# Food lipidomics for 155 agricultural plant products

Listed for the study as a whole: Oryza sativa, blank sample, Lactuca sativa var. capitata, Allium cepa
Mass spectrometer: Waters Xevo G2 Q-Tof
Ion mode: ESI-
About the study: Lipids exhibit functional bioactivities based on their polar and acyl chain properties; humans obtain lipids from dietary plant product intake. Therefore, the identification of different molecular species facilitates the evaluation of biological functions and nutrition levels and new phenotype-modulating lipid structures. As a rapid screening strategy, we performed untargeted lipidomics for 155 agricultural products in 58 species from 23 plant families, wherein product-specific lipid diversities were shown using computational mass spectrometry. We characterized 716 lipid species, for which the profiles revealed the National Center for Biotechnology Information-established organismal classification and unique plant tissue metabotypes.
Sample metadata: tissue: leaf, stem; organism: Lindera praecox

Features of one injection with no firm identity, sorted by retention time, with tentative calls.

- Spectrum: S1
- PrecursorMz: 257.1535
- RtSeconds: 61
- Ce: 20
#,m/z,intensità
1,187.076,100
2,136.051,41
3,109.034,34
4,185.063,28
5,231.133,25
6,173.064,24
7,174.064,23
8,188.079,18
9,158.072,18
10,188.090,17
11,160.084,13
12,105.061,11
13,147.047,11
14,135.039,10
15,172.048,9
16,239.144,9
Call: Tentative composition C17H21O2-. Much of the strong signal is not assigned to this ion.

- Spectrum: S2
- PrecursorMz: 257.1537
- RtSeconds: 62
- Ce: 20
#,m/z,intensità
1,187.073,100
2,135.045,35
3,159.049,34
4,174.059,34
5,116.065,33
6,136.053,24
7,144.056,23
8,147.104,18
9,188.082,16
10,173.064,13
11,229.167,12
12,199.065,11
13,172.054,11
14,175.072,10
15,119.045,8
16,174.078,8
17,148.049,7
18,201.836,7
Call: Ion C17H21O2-, likely [M-H]- of C17H22O2; structure open. Much of the strong signal is not assigned to this ion.

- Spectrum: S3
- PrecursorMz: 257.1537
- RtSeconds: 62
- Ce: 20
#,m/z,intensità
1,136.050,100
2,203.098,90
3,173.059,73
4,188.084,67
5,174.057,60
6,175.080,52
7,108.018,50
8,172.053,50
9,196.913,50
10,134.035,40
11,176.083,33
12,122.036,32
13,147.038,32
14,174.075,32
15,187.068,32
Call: Tentative composition C17H21O2-. A better scan would help confirm this. Much of the strong signal is not assigned to this ion.

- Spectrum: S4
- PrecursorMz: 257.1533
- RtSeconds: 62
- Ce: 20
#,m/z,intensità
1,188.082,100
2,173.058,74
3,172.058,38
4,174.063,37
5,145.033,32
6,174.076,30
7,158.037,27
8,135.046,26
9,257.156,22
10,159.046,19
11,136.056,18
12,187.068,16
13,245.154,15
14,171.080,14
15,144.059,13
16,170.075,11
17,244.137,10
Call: Tentative composition C17H21O2-. Much of the strong signal is not assigned to this ion.

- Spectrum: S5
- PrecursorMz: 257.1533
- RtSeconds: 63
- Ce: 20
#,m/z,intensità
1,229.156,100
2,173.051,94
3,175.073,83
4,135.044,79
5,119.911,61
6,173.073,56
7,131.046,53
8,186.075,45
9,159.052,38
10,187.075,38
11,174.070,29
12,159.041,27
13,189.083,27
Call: Tentative composition C17H21O2-. A better scan would help confirm this. Much of the strong signal is not assigned to this ion.

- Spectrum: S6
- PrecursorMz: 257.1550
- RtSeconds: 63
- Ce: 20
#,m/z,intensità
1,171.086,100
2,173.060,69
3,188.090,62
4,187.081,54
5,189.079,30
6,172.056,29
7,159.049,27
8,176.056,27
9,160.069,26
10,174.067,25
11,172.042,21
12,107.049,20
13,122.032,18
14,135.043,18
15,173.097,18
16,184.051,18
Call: Tentative composition C17H21O2-. A better scan would help confirm this. Much of the strong signal is not assigned to this ion.

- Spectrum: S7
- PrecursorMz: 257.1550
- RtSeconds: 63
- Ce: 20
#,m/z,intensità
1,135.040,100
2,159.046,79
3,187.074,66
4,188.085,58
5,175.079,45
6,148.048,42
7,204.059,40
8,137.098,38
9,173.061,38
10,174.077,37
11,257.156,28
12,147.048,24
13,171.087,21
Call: Tentative composition C17H21O2-. A better scan would help confirm this. Much of the strong signal is not assigned to this ion.

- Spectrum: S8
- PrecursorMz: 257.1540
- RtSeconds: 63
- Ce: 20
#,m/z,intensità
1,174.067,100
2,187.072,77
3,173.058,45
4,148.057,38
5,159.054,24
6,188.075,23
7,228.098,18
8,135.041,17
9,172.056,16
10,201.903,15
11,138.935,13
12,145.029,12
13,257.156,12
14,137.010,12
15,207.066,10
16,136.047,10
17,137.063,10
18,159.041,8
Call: Tentative composition C17H21O2-. Much of the strong signal is not assigned to this ion.

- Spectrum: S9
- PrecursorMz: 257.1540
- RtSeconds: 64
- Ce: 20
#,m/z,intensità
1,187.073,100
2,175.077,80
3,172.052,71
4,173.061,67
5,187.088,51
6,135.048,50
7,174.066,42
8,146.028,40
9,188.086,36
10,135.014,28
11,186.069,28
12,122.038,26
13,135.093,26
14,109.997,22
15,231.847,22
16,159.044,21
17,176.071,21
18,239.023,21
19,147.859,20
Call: Tentative composition C17H21O2-. Much of the strong signal is not assigned to this ion.

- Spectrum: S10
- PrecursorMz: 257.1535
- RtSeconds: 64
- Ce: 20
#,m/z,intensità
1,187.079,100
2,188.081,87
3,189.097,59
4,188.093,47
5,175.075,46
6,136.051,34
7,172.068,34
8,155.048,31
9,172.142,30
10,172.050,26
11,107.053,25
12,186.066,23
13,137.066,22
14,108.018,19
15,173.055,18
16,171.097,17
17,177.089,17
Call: Tentative composition C17H21O2-. Much of the strong signal is not assigned to this ion.

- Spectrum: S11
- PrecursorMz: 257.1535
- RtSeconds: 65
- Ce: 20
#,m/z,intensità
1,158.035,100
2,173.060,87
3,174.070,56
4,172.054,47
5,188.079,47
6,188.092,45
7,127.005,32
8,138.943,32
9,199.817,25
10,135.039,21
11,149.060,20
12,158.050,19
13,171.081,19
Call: Tentative composition C17H21O2-.
Candidates for C17H22O2 [M-H]-, with the chance of each: CC(C)=CCCC1=CCc2c(O)cc(C)c(O)c2C1 0.08 | C=C(C)C1CCC(C)=CC1c1c(C)cc(O)cc1O 0.04 | Cannabichromeorcin, CC(C)=CCCC1(C)C=Cc2c(O)cc(C)cc2O1 0.03 | something else 0.85

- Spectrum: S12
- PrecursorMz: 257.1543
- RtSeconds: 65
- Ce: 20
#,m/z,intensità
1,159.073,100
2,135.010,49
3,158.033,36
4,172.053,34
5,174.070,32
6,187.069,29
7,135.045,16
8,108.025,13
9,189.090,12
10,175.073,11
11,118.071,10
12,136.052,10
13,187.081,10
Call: Mass differences fit C5H8 to 189.090. Tentative composition C17H21O2-. A better scan would help confirm this. Much of the strong signal is not assigned to this ion.

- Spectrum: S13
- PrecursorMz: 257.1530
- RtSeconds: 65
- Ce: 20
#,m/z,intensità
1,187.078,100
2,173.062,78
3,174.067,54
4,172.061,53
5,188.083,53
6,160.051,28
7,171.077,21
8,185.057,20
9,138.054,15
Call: Ion C17H21O2-, likely [M-H]- of C17H22O2; structure open.
Candidates for C17H22O2 [M-H]-, with the chance of each: CC(C)=CCCC1=CCc2c(O)cc(C)c(O)c2C1 0.22 | Cannabichromeorcin, CC(C)=CCCC1(C)C=Cc2c(O)cc(C)cc2O1 0.09 | 2,8-dimethyl-2-(4-methylpent-3-enyl)chromen-6-ol, CC(C)=CCCC1(C)C=Cc2cc(O)cc(C)c2O1 0.06 | something else 0.63

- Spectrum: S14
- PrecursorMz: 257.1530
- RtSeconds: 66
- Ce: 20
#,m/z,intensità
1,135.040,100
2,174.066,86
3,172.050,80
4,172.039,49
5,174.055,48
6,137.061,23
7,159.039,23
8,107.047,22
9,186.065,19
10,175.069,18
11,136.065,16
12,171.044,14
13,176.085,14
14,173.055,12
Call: Tentative composition C17H21O2-. A better scan would help confirm this. Much of the strong signal is not assigned to this ion.

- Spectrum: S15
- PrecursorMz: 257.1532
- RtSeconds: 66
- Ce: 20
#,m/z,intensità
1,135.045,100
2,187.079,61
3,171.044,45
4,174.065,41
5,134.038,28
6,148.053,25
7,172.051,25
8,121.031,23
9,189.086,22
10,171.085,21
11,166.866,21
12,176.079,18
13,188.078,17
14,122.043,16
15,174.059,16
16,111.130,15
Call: Tentative composition C17H21O2-. A better scan would help confirm this.
